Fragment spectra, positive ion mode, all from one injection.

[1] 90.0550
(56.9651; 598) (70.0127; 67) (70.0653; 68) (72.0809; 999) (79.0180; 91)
The ion is C3H8NO2+. Much of the strong signal is not assigned to this ion. Retention 118 s.

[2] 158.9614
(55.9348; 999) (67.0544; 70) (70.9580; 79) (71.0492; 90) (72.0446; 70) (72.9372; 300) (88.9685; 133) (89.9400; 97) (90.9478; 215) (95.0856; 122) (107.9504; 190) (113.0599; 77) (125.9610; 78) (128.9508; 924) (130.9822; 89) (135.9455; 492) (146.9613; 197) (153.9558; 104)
Likely inorganic or metal-containing ion. Retention 120 s.

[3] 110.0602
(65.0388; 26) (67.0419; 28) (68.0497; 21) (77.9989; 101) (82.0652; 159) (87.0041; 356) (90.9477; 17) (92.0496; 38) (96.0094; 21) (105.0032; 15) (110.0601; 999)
Best ion formula, uncertain: C6H8NO+. Possibly formed in the source. Retention 122 s.

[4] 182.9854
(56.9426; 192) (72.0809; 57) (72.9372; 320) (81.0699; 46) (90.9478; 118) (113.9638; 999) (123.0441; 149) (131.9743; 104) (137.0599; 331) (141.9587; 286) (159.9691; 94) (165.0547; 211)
Likely inorganic or metal-containing ion. Retention 125 s.

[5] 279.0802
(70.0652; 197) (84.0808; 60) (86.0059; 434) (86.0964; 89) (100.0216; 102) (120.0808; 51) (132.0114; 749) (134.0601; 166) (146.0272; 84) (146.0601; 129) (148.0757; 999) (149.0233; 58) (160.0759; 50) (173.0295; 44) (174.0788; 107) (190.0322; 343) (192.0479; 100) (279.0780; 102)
Likely O=C(O)C1CSC(Cc2c[nH]c3ccc(O)cc23)N1 (C13H14N2O3S, [M+H]+). Class: Carboxylic acids and derivatives. Retention 125 s.
Peaks: m/z 70.0652 C4H8N+; m/z 84.0808 C5H10N+ loss of C8H5NO3S; m/z 86.0059 C3H4NS+ loss of C10H11NO3; m/z 100.0216 C4H6NS+ loss of C9H9NO3; m/z 120.0808 C8H10N+ loss of C5H5NO3S; m/z 132.0114 C4H6NO2S+ loss of C9H9NO; m/z 134.0601 C8H8NO+ loss of C5H7NO2S; m/z 146.0272 C5H8NO2S+ loss of C8H7NO; m/z 146.0601 C9H8NO+ loss of C4H7NO2S; m/z 148.0757 C9H10NO+ loss of C4H5NO2S; m/z 149.0233 C8H5O3+ loss of C5H10N2S; m/z 160.0759 C10H10NO+ loss of C3H5NO2S; m/z 174.0788 C10H10N2O+•; m/z 190.0322 C10H8NOS+ loss of C3H7NO2; m/z 192.0479 C10H10NOS+ loss of C3H5NO2; m/z 279.0780 C13H15N2O3S+ precursor
Structure candidates for C13H14N2O3S [M+H]+, most likely first: O=C(O)C1CSC(Cc2c[nH]c3ccc(O)cc23)N1 (71%); none of these (29%)

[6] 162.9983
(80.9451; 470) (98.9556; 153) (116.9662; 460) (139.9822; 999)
Likely inorganic or metal-containing ion. A better scan would help confirm this. Retention 126 s.

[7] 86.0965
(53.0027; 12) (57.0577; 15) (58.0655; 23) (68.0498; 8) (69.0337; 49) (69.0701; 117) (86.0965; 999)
Likely formula C5H11N ([M+H]+, ion C5H12N+). Retention 127 s.
Peaks: m/z 58.0655 C3H8N+ loss of C2H4; m/z 69.0701 C5H9+ loss of NH3; m/z 86.0965 C5H12N+ precursor
Structure candidates for C5H11N [M+H]+, most likely first: pentan-2-imine, CCCC(C)=N (11%); Piperidine, C1CCNCC1 (10%); none of these (79%)

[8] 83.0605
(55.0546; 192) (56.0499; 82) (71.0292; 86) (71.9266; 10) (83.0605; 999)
Likely formula C4H6N2 ([M+H]+, ion C4H7N2+). Retention 134 s.

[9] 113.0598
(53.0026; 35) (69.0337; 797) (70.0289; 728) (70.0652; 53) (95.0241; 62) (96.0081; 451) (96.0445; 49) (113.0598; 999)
The ion is C6H9O2+. Retention 141 s.

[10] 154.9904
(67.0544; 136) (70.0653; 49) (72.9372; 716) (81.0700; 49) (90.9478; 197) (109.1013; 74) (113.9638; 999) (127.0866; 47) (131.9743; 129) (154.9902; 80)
Likely iron adduct ion: FeC4H7N2O+. Retention 144 s.

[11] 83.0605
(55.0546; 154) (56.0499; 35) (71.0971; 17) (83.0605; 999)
Likely formula C4H6N2 ([M+H]+, ion C4H7N2+). Retention 145 s.

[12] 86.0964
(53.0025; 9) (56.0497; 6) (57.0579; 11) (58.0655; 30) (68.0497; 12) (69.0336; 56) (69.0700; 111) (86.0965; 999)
Likely formula C5H11N ([M+H]+, ion C5H12N+). Retention 150 s.
Peaks: m/z 56.0497 C3H6N+ loss of C2H6; m/z 58.0655 C3H8N+ loss of C2H4; m/z 69.0700 C5H9+ loss of NH3; m/z 86.0965 C5H12N+ precursor
Structure candidates for C5H11N [M+H]+, most likely first: pentan-2-imine, CCCC(C)=N (11%); Piperidine, C1CCNCC1 (10%); none of these (79%)

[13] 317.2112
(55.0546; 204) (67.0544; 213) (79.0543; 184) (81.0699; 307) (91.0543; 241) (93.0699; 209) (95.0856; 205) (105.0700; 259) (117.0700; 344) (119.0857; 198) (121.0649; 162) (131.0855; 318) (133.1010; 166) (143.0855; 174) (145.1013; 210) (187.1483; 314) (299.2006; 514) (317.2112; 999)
Mass differences fit H2O to 299.2006. By mass alone: 145.1013 C11H13+, 143.0855 C11H11+, 133.1010 C10H13+, 131.0855 C10H11+, 121.0649 C8H9O+, 119.0857 C9H11+, 117.0700 C9H9+, 105.0700 C8H9+, 95.0856 C7H11+, 93.0699 C7H9+, 91.0543 C7H7+, 81.0699 C6H9+, 79.0543 C6H7+, 67.0544 C5H7+, 55.0546 C4H7+. Possible markers: 91.0543 (benzyl or tropylium). No formula scored well. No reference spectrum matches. Retention 155 s.

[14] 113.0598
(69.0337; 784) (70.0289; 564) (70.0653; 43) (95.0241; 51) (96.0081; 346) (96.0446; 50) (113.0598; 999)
The ion is C6H9O2+. Retention 162 s.

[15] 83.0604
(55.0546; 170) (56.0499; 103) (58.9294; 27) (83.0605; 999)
The ion is C4H7N2+. A better scan would help confirm this. Retention 165 s.

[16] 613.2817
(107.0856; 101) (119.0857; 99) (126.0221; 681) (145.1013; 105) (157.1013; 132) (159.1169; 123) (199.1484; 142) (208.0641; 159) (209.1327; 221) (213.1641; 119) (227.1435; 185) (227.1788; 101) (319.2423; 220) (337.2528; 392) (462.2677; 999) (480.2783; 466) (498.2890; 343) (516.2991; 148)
The ion is C26H49N2O10S2+. Class: Steroids and steroid derivatives. Retention 167 s.
Peaks: m/z 107.0856 C8H11+; m/z 119.0857 C9H11+; m/z 126.0221 C2H8NO3S+; m/z 145.1013 C11H13+; m/z 157.1013 C12H13+; m/z 159.1169 C12H15+; m/z 199.1484 C15H19+; m/z 208.0641 C7H14NO4S+; m/z 213.1641 C16H21+; m/z 227.1435 C16H19O+; m/z 227.1788 C17H23+; m/z 516.2991 C26H46NO7S+ loss of H3NO3S

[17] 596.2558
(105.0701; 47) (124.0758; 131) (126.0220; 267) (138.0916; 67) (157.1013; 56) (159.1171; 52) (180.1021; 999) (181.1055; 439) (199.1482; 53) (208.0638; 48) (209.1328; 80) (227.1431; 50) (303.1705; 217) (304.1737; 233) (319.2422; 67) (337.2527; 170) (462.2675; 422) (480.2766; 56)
Tentatively 3-Sulfocholyltaurine, CC(CCC(=O)NCCS(=O)(=O)O)C1CCC2C3C(O)CC4CC(OS(=O)(=O)O)CCC4(C)C3CC(O)C12C or a related isomer (C26H45NO10S2, [M+H]+). Class: Steroids and steroid derivatives. Retention 168 s.
Peaks: m/z 105.0701 C8H9+; m/z 124.0758 C7H10NO+; m/z 126.0220 C2H8NO3S+; m/z 138.0916 C8H12NO+; m/z 157.1013 C12H13+; m/z 159.1171 C12H15+; m/z 180.1021 C10H14NO2+; m/z 199.1482 C15H19+; m/z 208.0638 C7H14NO4S+; m/z 209.1328 C16H17+; m/z 227.1431 C16H19O+; m/z 304.1737 C18H26NOS+; m/z 319.2422 C24H31+; m/z 337.2527 C24H33O+
Structure candidates for C26H45NO10S2 [M+H]+, most likely first: 3-Sulfocholyltaurine, CC(CCC(=O)NCCS(=O)(=O)O)C1CCC2C3C(O)CC4CC(OS(=O)(=O)O)CCC4(C)C3CC(O)C12C (16%); CC(CCC(=O)NCCS(=O)(=O)O)C1CCC2C3C(OS(=O)(=O)O)CC4CC(O)CCC4(C)C3CC(O)C12C (10%); CC(CCC(=O)NCCS(=O)(=O)O)C1CCC2C3C(OS(=O)(=O)O)C(O)C4CC(O)CCC4(C)C3CCC12C (4%); none of these (70%)

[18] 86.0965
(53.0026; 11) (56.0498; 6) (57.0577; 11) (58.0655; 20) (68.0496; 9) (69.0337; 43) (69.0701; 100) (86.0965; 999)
Likely formula C5H11N ([M+H]+, ion C5H12N+). Retention 171 s.
Peaks: m/z 56.0498 C3H6N+ loss of C2H6; m/z 58.0655 C3H8N+ loss of C2H4; m/z 69.0701 C5H9+ loss of NH3; m/z 86.0965 C5H12N+ precursor
Structure candidates for C5H11N [M+H]+, most likely first: pentan-2-imine, CCCC(C)=N (6%); Piperidine, C1CCNCC1 (6%); none of these (88%)

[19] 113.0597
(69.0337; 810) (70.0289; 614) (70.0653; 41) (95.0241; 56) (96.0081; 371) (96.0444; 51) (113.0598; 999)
The ion is C6H9O2+. Retention 174 s.

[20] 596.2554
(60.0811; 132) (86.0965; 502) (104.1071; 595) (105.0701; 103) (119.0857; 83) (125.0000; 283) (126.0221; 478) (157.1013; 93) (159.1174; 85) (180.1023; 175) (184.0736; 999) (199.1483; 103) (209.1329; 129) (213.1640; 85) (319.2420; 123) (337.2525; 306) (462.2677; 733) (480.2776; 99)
By mass alone: 159.1174 C12H15+, 157.1013 C12H13+, 119.0857 C9H11+, 105.0701 C8H9+, 104.1071 C5H14NO+, 86.0965 C5H12N+, 60.0811 C3H10N+. Possible markers: 104.1071 (choline). No formula scored well. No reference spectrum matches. Retention 178 s.

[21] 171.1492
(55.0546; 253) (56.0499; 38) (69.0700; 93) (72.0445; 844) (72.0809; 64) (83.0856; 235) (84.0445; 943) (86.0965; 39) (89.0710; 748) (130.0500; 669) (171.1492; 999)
Likely formula C9H18N2O ([M+H]+, ion C9H19N2O+). Retention 181 s.
Peaks: m/z 55.0546 C4H7+ loss of C5H12N2O; m/z 56.0499 C3H6N+ loss of C6H13NO; m/z 69.0700 C5H9+ loss of C4H10N2O; m/z 72.0445 C3H6NO+ loss of C6H13N; m/z 72.0809 C4H10N+ loss of C5H9NO; m/z 83.0856 C6H11+ loss of C3H8N2O; m/z 84.0445 C4H6NO+ loss of C5H13N; m/z 86.0965 C5H12N+ loss of C4H7NO; m/z 89.0710 C3H9N2O+ loss of C6H10; m/z 171.1492 C9H19N2O+ precursor
Structure candidates for C9H18N2O [M+H]+, most likely first: 3-Cyclohexyl-1,1-dimethylurea, CN(C)C(=O)NC1CCCCC1 (14%); none of these (86%)

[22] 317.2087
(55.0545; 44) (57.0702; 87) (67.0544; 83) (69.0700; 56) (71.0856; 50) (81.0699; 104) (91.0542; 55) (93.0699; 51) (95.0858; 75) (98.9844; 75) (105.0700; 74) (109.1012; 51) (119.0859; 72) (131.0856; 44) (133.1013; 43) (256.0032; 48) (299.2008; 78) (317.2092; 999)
By mass alone: 133.1013 C10H13+, 119.0859 C9H11+, 109.1012 C8H13+, 105.0700 C8H9+, 95.0858 C7H11+, 93.0699 C7H9+, 91.0542 C7H7+, 81.0699 C6H9+, 71.0856 C5H11+, 69.0700 C5H9+, 67.0544 C5H7+, 57.0702 C4H9+, 55.0545 C4H7+. Possible markers: 91.0542 (benzyl or tropylium). No formula scored well. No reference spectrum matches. Retention 182 s.

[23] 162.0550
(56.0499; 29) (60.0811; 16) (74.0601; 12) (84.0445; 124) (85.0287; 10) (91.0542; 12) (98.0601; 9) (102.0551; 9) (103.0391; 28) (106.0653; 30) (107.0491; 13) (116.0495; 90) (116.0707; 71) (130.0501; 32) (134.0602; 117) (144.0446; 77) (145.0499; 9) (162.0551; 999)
Likely formula C9H7NO2 ([M+H]+, ion C9H8NO2+). Retention 186 s.
Peaks: m/z 85.0287 C4H5O2+ loss of C5H3N; m/z 91.0542 C7H7+ loss of C2HNO2; m/z 106.0653 C7H8N+ loss of C2O2; m/z 107.0491 C7H7O+ loss of C2HNO; m/z 116.0495 C8H6N+ loss of CH2O2; m/z 134.0602 C8H8NO+ loss of CO; m/z 144.0446 C9H6NO+ loss of H2O; m/z 162.0551 C9H8NO2+ precursor
Structure candidates for C9H7NO2 [M+H]+, most likely first: 2,8-Quinolinediol, O=c1ccc2cccc(O)c2[nH]1 (10%); Quinoline-4,8-diol, Oc1ccnc2c(O)cccc12 (10%); 3-hydroxy-1H-quinolin-2-one, O=c1[nH]c2ccccc2cc1O (4%); 4,6-Dihydroxyquinoline, O=c1cc[nH]c2ccc(O)cc12 (4%); 1,5-isoquinolinediol, O=c1[nH]ccc2c(O)cccc12 (3%); none of these (69%)

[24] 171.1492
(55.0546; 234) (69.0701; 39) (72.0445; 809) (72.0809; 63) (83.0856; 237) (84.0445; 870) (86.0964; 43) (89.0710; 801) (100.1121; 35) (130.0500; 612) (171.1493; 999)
Likely formula C9H18N2O ([M+H]+, ion C9H19N2O+). Retention 192 s.
Peaks: m/z 55.0546 C4H7+ loss of C5H12N2O; m/z 69.0701 C5H9+ loss of C4H10N2O; m/z 72.0445 C3H6NO+ loss of C6H13N; m/z 72.0809 C4H10N+ loss of C5H9NO; m/z 83.0856 C6H11+ loss of C3H8N2O; m/z 84.0445 C4H6NO+ loss of C5H13N; m/z 86.0964 C5H12N+ loss of C4H7NO; m/z 89.0710 C3H9N2O+ loss of C6H10; m/z 100.1121 C6H14N+ loss of C3H5NO; m/z 171.1493 C9H19N2O+ precursor

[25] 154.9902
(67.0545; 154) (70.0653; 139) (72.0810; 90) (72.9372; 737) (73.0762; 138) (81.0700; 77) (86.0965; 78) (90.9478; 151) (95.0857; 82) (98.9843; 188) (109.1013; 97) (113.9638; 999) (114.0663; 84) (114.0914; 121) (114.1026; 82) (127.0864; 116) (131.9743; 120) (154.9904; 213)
Likely iron adduct ion: FeC4H7N2O+. Retention 195 s.

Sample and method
Acquired on: Q Exactive
Run type: pooled QC
Method: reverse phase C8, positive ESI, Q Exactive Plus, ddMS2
Data set: Mice GIMap Large-Intestine Positive
